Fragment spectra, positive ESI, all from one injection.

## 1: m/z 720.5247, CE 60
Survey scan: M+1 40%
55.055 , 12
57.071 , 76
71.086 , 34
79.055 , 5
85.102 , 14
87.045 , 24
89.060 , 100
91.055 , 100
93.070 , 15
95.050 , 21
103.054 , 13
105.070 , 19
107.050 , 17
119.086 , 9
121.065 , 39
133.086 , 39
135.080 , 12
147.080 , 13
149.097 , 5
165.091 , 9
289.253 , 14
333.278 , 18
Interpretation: C38H74NO11+; most likely C38H70O11 as [M+NH4]+. No structure assigned. Elutes at 690 s.
Chance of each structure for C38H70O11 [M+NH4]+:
CCCCCCCCCCCCc1ccc(OCCOCCOCCOCCOCCOCCOCCOCCOCCOCCO)cc1 (in silico) (17%)
other (83%)
Peak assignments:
289.253 = C20H33O+
165.091 = C10H13O2+
149.097 = C10H13O+
147.080 = C10H11O+
135.080 = C9H11O+
121.065 = C8H9O+
119.086 = C9H11+
107.050 = C7H7O+
105.070 = C8H9+
103.054 = C8H7+
95.050 = C6H7O+
93.070 = C7H9+
91.055 = C7H7+
87.045 = C4H7O2+
85.102 = C6H13+
79.055 = C6H7+
71.086 = C5H11+
57.071 = C4H9+
55.055 = C4H7+

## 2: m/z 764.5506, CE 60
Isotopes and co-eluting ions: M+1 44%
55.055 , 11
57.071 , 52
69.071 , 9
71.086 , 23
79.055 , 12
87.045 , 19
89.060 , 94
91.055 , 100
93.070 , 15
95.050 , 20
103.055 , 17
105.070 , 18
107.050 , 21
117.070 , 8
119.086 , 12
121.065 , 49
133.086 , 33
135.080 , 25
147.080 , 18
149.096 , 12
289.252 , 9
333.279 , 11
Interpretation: C40H78NO12+; most likely C40H74O12 as [M+NH4]+. No structure assigned. Elutes at 696 s.
Chance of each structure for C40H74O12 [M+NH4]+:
CCCCCCCCCCCCc1ccc(OCCOCCOCCOCCOCCOCCOCCOCCOCCOCCOCCO)cc1 (in silico) (15%)
other (85%)
Peak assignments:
149.096 = C10H13O+
147.080 = C10H11O+
135.080 = C9H11O+
133.086 = C6H13O3+
121.065 = C8H9O+
119.086 = C9H11+
117.070 = C9H9+
107.050 = C7H7O+
105.070 = C8H9+
103.055 = C8H7+
95.050 = C6H7O+
93.070 = C7H9+
91.055 = C7H7+
89.060 = C4H9O2+
87.045 = C4H7O2+
79.055 = C6H7+
71.086 = C5H11+
69.071 = C5H9+
57.071 = C4H9+
55.055 = C4H7+

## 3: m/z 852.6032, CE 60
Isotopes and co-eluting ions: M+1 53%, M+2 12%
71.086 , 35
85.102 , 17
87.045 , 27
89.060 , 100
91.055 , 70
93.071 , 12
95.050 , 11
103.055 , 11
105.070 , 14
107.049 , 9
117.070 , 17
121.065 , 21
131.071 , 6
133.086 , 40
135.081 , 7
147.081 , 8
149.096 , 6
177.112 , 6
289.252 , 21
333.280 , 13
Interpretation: Ion formula probably C44H86NO14+. Elutes at 661 s.
Chance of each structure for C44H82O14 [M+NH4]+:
CCCCCCCCCCCCc1ccc(OCCOCCOCCOCCOCCOCCOCCOCCOCCOCCOCCOCCOCCO)cc1 (in silico) (19%)
other (81%)
Peak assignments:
333.280 = C22H37O2+
177.112 = C8H17O4+
149.096 = C10H13O+
147.081 = C10H11O+
135.081 = C9H11O+
133.086 = C6H13O3+
131.071 = C6H11O3+
121.065 = C8H9O+
117.070 = C9H9+
107.049 = C7H7O+
105.070 = C8H9+
103.055 = C8H7+
95.050 = C6H7O+
93.071 = C7H9+
91.055 = C7H7+
89.060 = C4H9O2+
87.045 = C4H7O2+
85.102 = C6H13+
71.086 = C5H11+

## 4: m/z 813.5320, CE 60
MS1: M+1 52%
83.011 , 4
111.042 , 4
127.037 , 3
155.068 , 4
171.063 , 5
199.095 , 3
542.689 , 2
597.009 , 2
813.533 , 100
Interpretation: C42H78NaO13+; most likely C42H78O13 as [M+Na]+. No structure assigned. This ion alone may not settle the call. Elutes at 680 s.
Peak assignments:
813.533 = C42H78NaO13+ (precursor)
199.095 = C8H16NaO4+
171.063 = C6H12NaO4+
155.068 = C6H12NaO3+
127.037 = C4H8NaO3+
111.042 = C4H8NaO2+
83.011 = C2H4NaO2+

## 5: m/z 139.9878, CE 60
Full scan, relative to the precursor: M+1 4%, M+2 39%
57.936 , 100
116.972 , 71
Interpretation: Reads as inorganic or metal-containing ion. Elutes at 674 s.

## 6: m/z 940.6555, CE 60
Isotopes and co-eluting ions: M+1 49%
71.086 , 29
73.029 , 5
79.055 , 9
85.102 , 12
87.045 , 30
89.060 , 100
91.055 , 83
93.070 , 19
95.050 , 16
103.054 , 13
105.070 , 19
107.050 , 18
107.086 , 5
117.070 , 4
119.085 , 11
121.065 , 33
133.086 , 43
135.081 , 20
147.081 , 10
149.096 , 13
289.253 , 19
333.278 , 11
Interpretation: Small ions: 147.081 C10H11O+, 133.086 C6H13O3+, 121.065 C8H9O+, 107.050 C7H7O+, 105.070 C8H9+, 103.054 C8H7+, 95.050 C6H7O+, 93.070 C7H9+, 91.055 C7H7+, 89.060 C4H9O2+, 87.045 C4H7O2+, 85.102 C6H13+, 79.055 C6H7+, 71.086 C5H11+. Possible markers: 133.086 (polyethylene glycol unit), 91.055 (benzyl or tropylium), 89.060 (polyethylene glycol unit). Elutes at 676 s.

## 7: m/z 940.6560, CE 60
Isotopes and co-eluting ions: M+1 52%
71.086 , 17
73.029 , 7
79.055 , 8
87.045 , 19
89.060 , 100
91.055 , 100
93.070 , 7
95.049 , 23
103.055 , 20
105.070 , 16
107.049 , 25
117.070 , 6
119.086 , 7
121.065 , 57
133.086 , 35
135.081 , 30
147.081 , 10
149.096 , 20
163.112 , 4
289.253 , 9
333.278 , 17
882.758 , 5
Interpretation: Small ions: 147.081 C10H11O+, 121.065 C8H9O+, 117.070 C9H9+, 107.049 C7H7O+, 105.070 C8H9+, 103.055 C8H7+, 95.049 C6H7O+, 93.070 C7H9+, 91.055 C7H7+, 89.060 C4H9O2+, 87.045 C4H7O2+, 79.055 C6H7+, 73.029 C3H5O2+. Possible markers: 91.055 (benzyl or tropylium), 89.060 (polyethylene glycol unit). Elutes at 690 s.

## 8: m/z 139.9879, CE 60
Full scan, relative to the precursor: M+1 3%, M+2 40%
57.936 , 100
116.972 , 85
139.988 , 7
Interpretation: Reads as inorganic or metal-containing ion. Elutes at 699 s.

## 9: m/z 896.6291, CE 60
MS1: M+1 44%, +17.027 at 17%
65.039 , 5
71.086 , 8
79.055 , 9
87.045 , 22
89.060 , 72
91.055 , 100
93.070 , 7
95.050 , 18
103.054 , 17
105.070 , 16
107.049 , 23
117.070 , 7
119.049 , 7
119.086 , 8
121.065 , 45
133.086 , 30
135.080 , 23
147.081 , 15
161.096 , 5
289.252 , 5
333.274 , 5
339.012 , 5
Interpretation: Small ions: 133.086 C6H13O3+, 121.065 C8H9O+, 119.086 C9H11+, 117.070 C9H9+, 107.049 C7H7O+, 105.070 C8H9+, 103.054 C8H7+, 95.050 C6H7O+, 93.070 C7H9+, 91.055 C7H7+, 89.060 C4H9O2+, 87.045 C4H7O2+, 79.055 C6H7+, 71.086 C5H11+. Possible markers: 133.086 (polyethylene glycol unit), 91.055 (benzyl or tropylium), 89.060 (polyethylene glycol unit). Elutes at 697 s.

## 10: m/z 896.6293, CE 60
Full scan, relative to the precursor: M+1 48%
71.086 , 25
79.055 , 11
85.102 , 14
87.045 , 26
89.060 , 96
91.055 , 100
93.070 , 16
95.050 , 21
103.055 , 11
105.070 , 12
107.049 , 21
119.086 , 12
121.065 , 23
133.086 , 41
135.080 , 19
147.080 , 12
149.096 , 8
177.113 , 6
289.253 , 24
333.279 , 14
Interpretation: Small ions: 121.065 C8H9O+, 119.086 C9H11+, 107.049 C7H7O+, 105.070 C8H9+, 103.055 C8H7+, 95.050 C6H7O+, 93.070 C7H9+, 91.055 C7H7+, 89.060 C4H9O2+, 87.045 C4H7O2+, 85.102 C6H13+, 79.055 C6H7+. Possible markers: 91.055 (benzyl or tropylium), 89.060 (polyethylene glycol unit). Elutes at 684 s.

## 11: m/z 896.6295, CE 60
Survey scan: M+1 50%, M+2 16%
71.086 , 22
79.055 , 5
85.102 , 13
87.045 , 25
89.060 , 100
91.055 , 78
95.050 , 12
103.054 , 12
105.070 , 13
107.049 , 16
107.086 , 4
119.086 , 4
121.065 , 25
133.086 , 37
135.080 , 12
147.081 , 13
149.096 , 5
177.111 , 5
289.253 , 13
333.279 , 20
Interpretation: Small ions: 147.081 C10H11O+, 121.065 C8H9O+, 107.049 C7H7O+, 105.070 C8H9+, 103.054 C8H7+, 95.050 C6H7O+, 91.055 C7H7+, 89.060 C4H9O2+, 87.045 C4H7O2+, 85.102 C6H13+. Possible markers: 91.055 (benzyl or tropylium), 89.060 (polyethylene glycol unit). Elutes at 671 s.

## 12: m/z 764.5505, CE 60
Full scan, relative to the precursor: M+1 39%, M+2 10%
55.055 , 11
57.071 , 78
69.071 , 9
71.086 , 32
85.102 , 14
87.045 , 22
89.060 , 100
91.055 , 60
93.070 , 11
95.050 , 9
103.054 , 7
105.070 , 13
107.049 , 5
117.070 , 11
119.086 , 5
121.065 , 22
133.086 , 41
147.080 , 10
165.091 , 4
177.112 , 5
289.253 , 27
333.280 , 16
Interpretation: C40H78NO12+; most likely C40H74O12 as [M+NH4]+. No structure assigned. Elutes at 661 s.
Chance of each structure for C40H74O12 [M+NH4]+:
CCCCCCCCCCCCc1ccc(OCCOCCOCCOCCOCCOCCOCCOCCOCCOCCOCCO)cc1 (in silico) (15%)
other (85%)
Peak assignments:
333.280 = C22H37O2+
165.091 = C10H13O2+
147.080 = C10H11O+
133.086 = C6H13O3+
121.065 = C8H9O+
119.086 = C9H11+
117.070 = C9H9+
107.049 = C7H7O+
105.070 = C8H9+
103.054 = C8H7+
95.050 = C6H7O+
93.070 = C7H9+
91.055 = C7H7+
89.060 = C4H9O2+
87.045 = C4H7O2+
85.102 = C6H13+
71.086 = C5H11+
69.071 = C5H9+
57.071 = C4H9+
55.055 = C4H7+

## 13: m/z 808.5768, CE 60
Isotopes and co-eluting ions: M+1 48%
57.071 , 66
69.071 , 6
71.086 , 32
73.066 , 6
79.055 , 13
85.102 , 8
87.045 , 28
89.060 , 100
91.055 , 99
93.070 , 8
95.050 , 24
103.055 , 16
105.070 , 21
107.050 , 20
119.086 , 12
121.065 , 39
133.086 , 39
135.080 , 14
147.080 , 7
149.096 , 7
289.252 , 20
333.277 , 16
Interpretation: C42H82NO13+; most likely C42H78O13 as [M+NH4]+. No structure assigned. Elutes at 684 s.
Chance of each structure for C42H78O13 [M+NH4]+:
CCCCCCCCCCCCc1ccc(OCCOCCOCCOCCOCCOCCOCCOCCOCCOCCOCCOCCO)cc1 (in silico) (15%)
CC(C)CCCCC(CC(C)C)c1ccc(OCCOCCOCCOCCOCCOCCOCCOCCOCCOCCOCCOCCO)cc1 (8%)
other (77%)
Peak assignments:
149.096 = C10H13O+
147.080 = C10H11O+
135.080 = C9H11O+
133.086 = C6H13O3+
121.065 = C8H9O+
119.086 = C9H11+
107.050 = C7H7O+
105.070 = C8H9+
103.055 = C8H7+
95.050 = C6H7O+
93.070 = C7H9+
91.055 = C7H7+
89.060 = C4H9O2+
87.045 = C4H7O2+
85.102 = C6H13+
79.055 = C6H7+
73.066 = C4H9O+
71.086 = C5H11+
69.071 = C5H9+
57.071 = C4H9+

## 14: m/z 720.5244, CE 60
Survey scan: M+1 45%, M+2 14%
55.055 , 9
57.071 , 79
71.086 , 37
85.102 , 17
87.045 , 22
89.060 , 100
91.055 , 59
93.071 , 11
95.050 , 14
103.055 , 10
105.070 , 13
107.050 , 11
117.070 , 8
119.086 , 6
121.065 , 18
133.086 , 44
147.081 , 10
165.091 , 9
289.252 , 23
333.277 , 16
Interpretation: C38H74NO11+; most likely C38H70O11 as [M+NH4]+. No structure assigned. Elutes at 665 s.
Chance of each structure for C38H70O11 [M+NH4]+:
CCCCCCCCCCCCc1ccc(OCCOCCOCCOCCOCCOCCOCCOCCOCCOCCO)cc1 (in silico) (17%)
other (83%)
Peak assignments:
165.091 = C10H13O2+
147.081 = C10H11O+
121.065 = C8H9O+
119.086 = C9H11+
117.070 = C9H9+
107.050 = C7H7O+
105.070 = C8H9+
103.055 = C8H7+
95.050 = C6H7O+
93.071 = C7H9+
91.055 = C7H7+
87.045 = C4H7O2+
85.102 = C6H13+
71.086 = C5H11+
57.071 = C4H9+
55.055 = C4H7+

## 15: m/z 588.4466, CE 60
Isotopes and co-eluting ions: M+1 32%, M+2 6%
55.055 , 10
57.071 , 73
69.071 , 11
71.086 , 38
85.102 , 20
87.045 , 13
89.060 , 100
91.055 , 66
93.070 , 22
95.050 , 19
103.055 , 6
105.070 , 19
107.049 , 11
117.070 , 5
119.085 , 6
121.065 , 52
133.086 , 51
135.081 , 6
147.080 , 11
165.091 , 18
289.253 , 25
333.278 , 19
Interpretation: Tentatively CCCCCCCCCCCCc1ccc(OCCOCCOCCOCCOCCOCCOCCO)cc1 or a related isomer (C32H58O8, [M+NH4]+). Elutes at 694 s.
Chance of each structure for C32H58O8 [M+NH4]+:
CCCCCCCCCCCCc1ccc(OCCOCCOCCOCCOCCOCCOCCO)cc1 (9%)
CCCCCCCCCCC(C)c1ccc(OCCOCCOCCOCCOCCOCCOCCO)cc1 (in silico) (3%)
other (88%)
Peak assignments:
289.253 = C20H33O+
165.091 = C10H13O2+
147.080 = C10H11O+
135.081 = C9H11O+
121.065 = C8H9O+
119.085 = C9H11+
117.070 = C9H9+
107.049 = C7H7O+
105.070 = C8H9+
103.055 = C8H7+
95.050 = C6H7O+
93.070 = C7H9+
91.055 = C7H7+
87.045 = C4H7O2+
85.102 = C6H13+
71.086 = C5H11+
69.071 = C5H9+
57.071 = C4H9+
55.055 = C4H7+

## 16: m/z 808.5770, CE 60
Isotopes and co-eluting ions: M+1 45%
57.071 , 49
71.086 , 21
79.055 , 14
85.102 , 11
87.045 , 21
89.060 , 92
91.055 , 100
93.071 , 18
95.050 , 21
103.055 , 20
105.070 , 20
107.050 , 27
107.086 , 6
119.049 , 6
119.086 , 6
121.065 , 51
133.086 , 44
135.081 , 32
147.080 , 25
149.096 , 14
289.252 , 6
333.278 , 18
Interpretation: C42H82NO13+; most likely C42H78O13 as [M+NH4]+. No structure assigned. Elutes at 694 s.
Chance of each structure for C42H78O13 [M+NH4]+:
CCCCCCCCCCCCc1ccc(OCCOCCOCCOCCOCCOCCOCCOCCOCCOCCOCCOCCO)cc1 (in silico) (15%)
CC(C)CCCCC(CC(C)C)c1ccc(OCCOCCOCCOCCOCCOCCOCCOCCOCCOCCOCCOCCO)cc1 (8%)
other (77%)
Peak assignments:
149.096 = C10H13O+
147.080 = C10H11O+
135.081 = C9H11O+
133.086 = C6H13O3+
121.065 = C8H9O+
119.086 = C9H11+
119.049 = C8H7O+
107.086 = C8H11+
107.050 = C7H7O+
105.070 = C8H9+
103.055 = C8H7+
95.050 = C6H7O+
93.071 = C7H9+
91.055 = C7H7+
89.060 = C4H9O2+
87.045 = C4H7O2+
85.102 = C6H13+
79.055 = C6H7+
71.086 = C5H11+
57.071 = C4H9+

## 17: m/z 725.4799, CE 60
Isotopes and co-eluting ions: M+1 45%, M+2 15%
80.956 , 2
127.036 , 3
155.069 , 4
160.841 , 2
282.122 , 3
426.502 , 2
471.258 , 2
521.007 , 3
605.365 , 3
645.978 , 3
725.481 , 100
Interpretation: Ion formula probably C38H70NaO11+. This ion alone may not settle the call. Elutes at 688 s.

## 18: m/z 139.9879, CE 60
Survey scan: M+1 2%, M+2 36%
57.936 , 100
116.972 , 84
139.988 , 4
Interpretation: Reads as inorganic or metal-containing ion. Elutes at 686 s.

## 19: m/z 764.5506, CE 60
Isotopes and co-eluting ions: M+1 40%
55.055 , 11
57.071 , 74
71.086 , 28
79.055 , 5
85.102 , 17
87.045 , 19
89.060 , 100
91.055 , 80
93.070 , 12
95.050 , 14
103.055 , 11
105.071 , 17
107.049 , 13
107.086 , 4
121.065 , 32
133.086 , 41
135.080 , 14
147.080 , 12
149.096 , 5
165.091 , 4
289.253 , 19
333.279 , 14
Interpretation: C40H78NO12+; most likely C40H74O12 as [M+NH4]+. No structure assigned. Elutes at 686 s.
Chance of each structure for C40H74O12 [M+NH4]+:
CCCCCCCCCCCCc1ccc(OCCOCCOCCOCCOCCOCCOCCOCCOCCOCCOCCO)cc1 (in silico) (15%)
other (85%)
Peak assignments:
165.091 = C10H13O2+
149.096 = C10H13O+
147.080 = C10H11O+
135.080 = C9H11O+
133.086 = C6H13O3+
121.065 = C8H9O+
107.086 = C8H11+
107.049 = C7H7O+
105.071 = C8H9+
103.055 = C8H7+
95.050 = C6H7O+
93.070 = C7H9+
91.055 = C7H7+
89.060 = C4H9O2+
87.045 = C4H7O2+
85.102 = C6H13+
79.055 = C6H7+
71.086 = C5H11+
57.071 = C4H9+
55.055 = C4H7+

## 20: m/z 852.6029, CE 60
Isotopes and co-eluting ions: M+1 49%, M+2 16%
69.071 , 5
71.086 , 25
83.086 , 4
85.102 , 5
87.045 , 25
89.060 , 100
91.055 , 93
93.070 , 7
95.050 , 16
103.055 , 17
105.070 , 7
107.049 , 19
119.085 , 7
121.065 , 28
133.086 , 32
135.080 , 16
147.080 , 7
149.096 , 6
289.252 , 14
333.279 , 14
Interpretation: Ion formula probably C44H86NO14+. Elutes at 686 s.
Chance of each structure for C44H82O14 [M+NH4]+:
CCCCCCCCCCCCc1ccc(OCCOCCOCCOCCOCCOCCOCCOCCOCCOCCOCCOCCOCCO)cc1 (in silico) (19%)
other (81%)
Peak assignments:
149.096 = C10H13O+
147.080 = C10H11O+
135.080 = C9H11O+
133.086 = C6H13O3+
121.065 = C8H9O+
119.085 = C9H11+
107.049 = C7H7O+
105.070 = C8H9+
103.055 = C8H7+
95.050 = C6H7O+
93.070 = C7H9+
91.055 = C7H7+
89.060 = C4H9O2+
87.045 = C4H7O2+
85.102 = C6H13+
83.086 = C6H11+
71.086 = C5H11+
69.071 = C5H9+

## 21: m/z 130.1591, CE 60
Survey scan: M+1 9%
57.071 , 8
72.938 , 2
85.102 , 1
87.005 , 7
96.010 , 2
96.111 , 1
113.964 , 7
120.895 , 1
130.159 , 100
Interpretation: Ion formula probably C8H20N+. Elutes at 669 s.

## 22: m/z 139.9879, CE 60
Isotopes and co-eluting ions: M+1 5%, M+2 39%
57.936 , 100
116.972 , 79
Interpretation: Reads as inorganic or metal-containing ion. Elutes at 661 s.

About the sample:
Organism or sample type: Rattus norvegicus
Instrument: Thermo Q Exactive Orbitrap
Dose: 100 mg/kg body weight
Time: 2 weeks
Material: feces
Health: CCl4-induced liver fibrosis
This injection: concentration: 100 mg/kg (body weight); chromatography: Reversed phase; ACQUITY UPLC HSS T3 (100 x 2.1mm, 1.8um)
Title: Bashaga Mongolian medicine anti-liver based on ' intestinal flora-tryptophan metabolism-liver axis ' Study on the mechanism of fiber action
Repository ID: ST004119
